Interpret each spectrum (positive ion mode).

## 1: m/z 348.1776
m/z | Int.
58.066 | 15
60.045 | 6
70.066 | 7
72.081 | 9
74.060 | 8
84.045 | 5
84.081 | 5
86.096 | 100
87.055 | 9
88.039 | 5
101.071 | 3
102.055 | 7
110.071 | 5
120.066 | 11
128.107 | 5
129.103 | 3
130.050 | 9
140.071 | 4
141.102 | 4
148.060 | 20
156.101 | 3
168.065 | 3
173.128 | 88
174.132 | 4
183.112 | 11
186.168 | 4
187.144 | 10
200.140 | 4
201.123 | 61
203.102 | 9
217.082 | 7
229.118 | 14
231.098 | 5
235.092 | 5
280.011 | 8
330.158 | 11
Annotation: Likely formula C14H25N3O7 ([M+H]+, ion C14H26N3O7+). Class: Polypeptides. (p = 0.98). RT = 31 s.
Possible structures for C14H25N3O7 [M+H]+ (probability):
- 0.17 Leu-Ser-Glu, CC(C)CC(N)C(=O)NC(CO)C(=O)NC(CCC(=O)O)C(=O)O
- 0.83 something else

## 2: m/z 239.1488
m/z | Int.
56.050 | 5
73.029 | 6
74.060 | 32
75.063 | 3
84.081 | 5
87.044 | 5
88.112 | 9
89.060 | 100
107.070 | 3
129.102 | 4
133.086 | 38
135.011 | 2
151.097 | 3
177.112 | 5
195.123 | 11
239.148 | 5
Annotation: [M+H]+ of C10H22O6; best candidate, uncertain: pentaethylene glycol, OCCOCCOCCOCCOCCO. (p = 0.68). RT = 29 s.
Possible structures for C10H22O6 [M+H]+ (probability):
- 0.68 pentaethylene glycol, OCCOCCOCCOCCOCCO
- 0.04 2-[2-[1-[2-(2-hydroxyethoxy)ethoxy]ethoxy]ethoxy]ethanol, CC(OCCOCCO)OCCOCCO
- 0.03 4-[2-[2-(2-hydroxyethoxy)ethoxy]ethoxy]butane-1,3-diol, OCCOCCOCCOCC(O)CCO
- 0.25 something else

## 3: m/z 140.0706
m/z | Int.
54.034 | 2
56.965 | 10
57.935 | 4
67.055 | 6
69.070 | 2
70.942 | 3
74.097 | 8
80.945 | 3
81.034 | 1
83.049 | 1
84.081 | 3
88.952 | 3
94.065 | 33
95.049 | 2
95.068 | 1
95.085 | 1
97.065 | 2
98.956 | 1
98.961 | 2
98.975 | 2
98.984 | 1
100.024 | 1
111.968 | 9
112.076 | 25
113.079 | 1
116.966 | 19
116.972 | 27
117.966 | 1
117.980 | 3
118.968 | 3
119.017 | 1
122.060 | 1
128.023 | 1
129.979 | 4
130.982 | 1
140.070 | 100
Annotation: The ion is C7H10NO2+. This scan alone may not settle the call. RT = 30 s

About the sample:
Source given for the study: environmental samples
Acquired on: Q Exactive
Preparation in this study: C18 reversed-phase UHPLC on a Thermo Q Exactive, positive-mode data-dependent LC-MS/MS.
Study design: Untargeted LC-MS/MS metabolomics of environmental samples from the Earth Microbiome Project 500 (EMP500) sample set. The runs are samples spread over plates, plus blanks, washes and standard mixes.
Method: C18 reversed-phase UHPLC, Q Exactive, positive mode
Dataset: EMP 500 Metabolomics
Repository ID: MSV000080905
